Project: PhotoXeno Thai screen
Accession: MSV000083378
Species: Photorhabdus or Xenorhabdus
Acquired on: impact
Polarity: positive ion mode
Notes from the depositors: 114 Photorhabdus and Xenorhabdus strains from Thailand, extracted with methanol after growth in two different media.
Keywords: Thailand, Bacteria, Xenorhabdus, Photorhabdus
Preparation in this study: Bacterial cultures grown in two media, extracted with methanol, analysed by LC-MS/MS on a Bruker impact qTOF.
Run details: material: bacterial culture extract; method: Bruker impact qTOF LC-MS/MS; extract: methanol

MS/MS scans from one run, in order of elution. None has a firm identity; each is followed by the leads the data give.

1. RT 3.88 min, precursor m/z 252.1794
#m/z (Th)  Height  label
107.0481  81  C7H7O+
111.0916  32
120.0793  84  C8H10N+
121.0752  79  C7H9N2+
128.1062  171  C7H14NO+
132.1027  62
133.0754  45  C8H9N2+
135.0912  118  C8H11N2+
136.0624  148
147.0896  31
149.0713  88  C8H9N2O+
149.1067  44  C9H13N2+
150.0778  46
163.0867  213  C9H11N2O+
164.0943  339
165.1000  98
165.1386  68  C10H17N2+
177.1023  53  C10H13N2O+
193.1335  999  C11H17N2O+
194.1373  109
252.1814  38  precursor
Interpretation: Ion C12H22N5O+, likely [M+H]+ of C12H21N5O; structure open. Class: Diazines. This scan alone may not settle the call.
Chance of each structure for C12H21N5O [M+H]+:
  0.17 CC(C)C1C(=O)C(CCCNC(=N)N)=NC=C1N
  0.07 CCC(C)c1ncc(CCCNC(=N)N)[nH]c1=O (in silico)
  0.05 Arglecin, CC(C)Cc1ncc(CCCNC(=N)N)[nH]c1=O
  0.71 something else

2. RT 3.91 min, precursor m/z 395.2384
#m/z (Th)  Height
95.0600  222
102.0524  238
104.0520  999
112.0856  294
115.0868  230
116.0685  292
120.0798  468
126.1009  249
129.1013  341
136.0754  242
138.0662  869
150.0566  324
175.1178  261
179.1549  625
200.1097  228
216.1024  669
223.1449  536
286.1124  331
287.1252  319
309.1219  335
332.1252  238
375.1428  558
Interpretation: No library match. Formula: undetermined. Low-mass fragments fit 116.0685 C5H10NO2+, 115.0868 C5H11N2O+.

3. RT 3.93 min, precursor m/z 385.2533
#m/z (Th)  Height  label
99.0909  230  C5H11N2+
100.0751  190  C5H10NO+
102.0537  369  C4H8NO2+
104.0517  334
120.0792  249  C8H10N+
128.1075  312  C7H14NO+
129.1025  442  C6H13N2O+
130.0841  207
136.9735  999
138.0668  180
141.1130  185  C6H13N4+
148.0753  215  C9H10NO+
154.9850  343
156.1007  200  C8H14NO2+
183.1476  256  C10H19N2O+
197.1282  201  C10H17N2O2+
206.0442  197
211.1437  227  C11H19N2O2+
214.9886  176
244.1658  304
298.0385  300
367.2451  227  C17H31N6O3+
Interpretation: Ion C17H33N6O4+, likely [M+H]+ of C17H32N6O4; structure open. Class: Carboxylic acids and derivatives. This scan alone may not settle the call.

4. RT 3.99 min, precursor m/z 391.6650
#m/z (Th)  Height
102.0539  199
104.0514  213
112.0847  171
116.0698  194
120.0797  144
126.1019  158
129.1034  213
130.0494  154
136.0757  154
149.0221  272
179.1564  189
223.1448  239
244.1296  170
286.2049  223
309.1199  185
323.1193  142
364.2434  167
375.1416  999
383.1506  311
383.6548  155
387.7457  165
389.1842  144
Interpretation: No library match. Formula: undetermined. Low-mass fragments fit 116.0698 C5H10NO2+, 102.0539 C4H8NO2+.

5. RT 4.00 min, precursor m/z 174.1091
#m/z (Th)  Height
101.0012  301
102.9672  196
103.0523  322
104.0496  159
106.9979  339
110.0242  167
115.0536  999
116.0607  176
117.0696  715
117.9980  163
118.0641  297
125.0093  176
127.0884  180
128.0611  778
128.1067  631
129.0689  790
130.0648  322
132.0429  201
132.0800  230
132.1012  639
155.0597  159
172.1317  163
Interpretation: Best ion formula, uncertain: C8H16NO3+. This scan alone may not settle the call. Some main peaks are unassigned, so the spectrum may be mixed.

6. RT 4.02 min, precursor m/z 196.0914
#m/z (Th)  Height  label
96.0788  46
98.0584  145
106.0641  193  C7H8N+
107.0088  65  C4H4NaO2+
107.0480  999  C7H7O+
107.0710  70  C4H11O3+
108.0512  108
110.0586  71
116.9752  46
119.0715  74
120.0801  553  C8H10N+
124.1113  85
128.0491  82
135.0456  112
135.0636  45
135.9448  62
137.0689  53
148.0748  146
153.0673  52
154.0737  150
169.1357  56
194.0975  63
Interpretation: Best ion formula, uncertain: C8H15NNaO3+. This ion alone may not settle the call.

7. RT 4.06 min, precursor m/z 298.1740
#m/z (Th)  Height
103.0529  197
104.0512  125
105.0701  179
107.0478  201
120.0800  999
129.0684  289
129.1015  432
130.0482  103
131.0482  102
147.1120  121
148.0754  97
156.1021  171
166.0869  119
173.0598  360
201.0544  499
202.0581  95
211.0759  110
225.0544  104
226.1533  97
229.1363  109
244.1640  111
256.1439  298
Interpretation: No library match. Formula: undetermined.

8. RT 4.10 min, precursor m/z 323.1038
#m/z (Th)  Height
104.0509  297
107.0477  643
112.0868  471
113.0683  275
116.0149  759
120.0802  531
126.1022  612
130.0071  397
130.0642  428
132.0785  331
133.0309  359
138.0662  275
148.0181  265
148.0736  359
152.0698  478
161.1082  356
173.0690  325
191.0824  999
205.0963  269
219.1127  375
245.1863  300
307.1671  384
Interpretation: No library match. Formula candidates: C15H19N2O4S+ 0.43.

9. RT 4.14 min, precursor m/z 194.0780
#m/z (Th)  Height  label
106.0640  212  C7H8N+
107.0481  999  C7H7O+
107.0692  34
108.0516  71
119.0718  40
120.0799  590  C8H10N+
121.0826  61
148.0754  177  C9H10NO+
Interpretation: Best ion formula, uncertain: C10H12NO3+. This scan alone may not settle the call.
Chance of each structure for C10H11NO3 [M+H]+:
  0.13 N-Formyl-phenylalanine, O=CNC(Cc1ccccc1)C(=O)O
  0.87 something else

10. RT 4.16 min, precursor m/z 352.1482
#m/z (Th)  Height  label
120.0799  159  C8H10N+
129.1039  121
147.0914  999  C9H11N2+
148.0947  86
159.0916  799  C10H11N2+
160.0975  87
173.0711  564  C10H9N2O+
173.1075  927  C11H13N2+
174.1108  123
175.0870  196  C10H11N2O+
185.1079  176  C12H13N2+
186.1149  92
189.1017  85  C11H13N2O+
201.0655  223  C11H9N2O2+
218.0930  270
219.0770  152  C11H11N2O3+
245.1283  107  C14H17N2O2+
263.1393  139  C14H19N2O3+
291.1324  226  C15H19N2O4+
317.1151  153  C16H17N2O5+
335.1231  150  C16H19N2O6+
352.1514  394  precursor
Interpretation: Tentatively Cc1cc2nc(C(N)=O)c(=O)n(CC(O)C(O)C(O)CO)c2cc1C (C16H21N3O6, [M+H]+).
Chance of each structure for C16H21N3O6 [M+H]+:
  0.60 Cc1cc2nc(C(N)=O)c(=O)n(CC(O)C(O)C(O)CO)c2cc1C
  0.08 Cc1ccc2nc(C(N)=O)c(=O)n(CC(O)C(O)C(O)CO)c2c1C
  0.32 something else

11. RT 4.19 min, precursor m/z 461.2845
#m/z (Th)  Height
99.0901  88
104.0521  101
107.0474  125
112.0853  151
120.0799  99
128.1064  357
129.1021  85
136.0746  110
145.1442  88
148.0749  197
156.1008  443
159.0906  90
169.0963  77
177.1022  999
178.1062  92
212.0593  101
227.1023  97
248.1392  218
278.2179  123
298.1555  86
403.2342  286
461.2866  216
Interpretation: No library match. Formula: undetermined. Low-mass fragments fit 145.1442 C6H17N4+, 99.0901 C5H11N2+.

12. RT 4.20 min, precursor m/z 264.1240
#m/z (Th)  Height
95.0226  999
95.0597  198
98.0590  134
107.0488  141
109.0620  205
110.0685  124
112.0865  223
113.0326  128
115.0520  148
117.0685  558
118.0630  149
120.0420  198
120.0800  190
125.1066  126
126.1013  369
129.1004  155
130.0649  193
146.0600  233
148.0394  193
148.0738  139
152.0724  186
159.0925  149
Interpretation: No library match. Formula: undetermined.

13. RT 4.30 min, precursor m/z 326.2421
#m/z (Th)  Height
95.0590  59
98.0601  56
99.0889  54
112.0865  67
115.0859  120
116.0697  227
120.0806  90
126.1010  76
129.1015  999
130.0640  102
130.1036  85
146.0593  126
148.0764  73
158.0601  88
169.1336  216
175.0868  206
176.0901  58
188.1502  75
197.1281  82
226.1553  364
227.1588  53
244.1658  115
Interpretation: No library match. Formula candidates: C17H32N3O3+ 0.34. Low-mass fragments fit 116.0697 C5H10NO2+, 115.0859 C5H11N2O+.

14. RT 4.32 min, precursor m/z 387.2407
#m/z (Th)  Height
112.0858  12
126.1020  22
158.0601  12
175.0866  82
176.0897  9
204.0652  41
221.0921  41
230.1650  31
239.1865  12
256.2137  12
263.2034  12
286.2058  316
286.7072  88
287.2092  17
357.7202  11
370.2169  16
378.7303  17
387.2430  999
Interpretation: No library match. Formula candidates: C18H35N4O3S+ 0.30.

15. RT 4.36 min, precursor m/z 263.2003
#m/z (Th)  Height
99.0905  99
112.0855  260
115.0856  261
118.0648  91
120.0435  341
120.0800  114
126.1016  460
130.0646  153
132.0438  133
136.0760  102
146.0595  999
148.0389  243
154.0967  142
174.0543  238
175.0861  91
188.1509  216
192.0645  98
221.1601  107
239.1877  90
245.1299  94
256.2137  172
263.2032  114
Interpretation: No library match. Formula: undetermined. Low-mass fragments fit 99.0905 C5H11N2+.
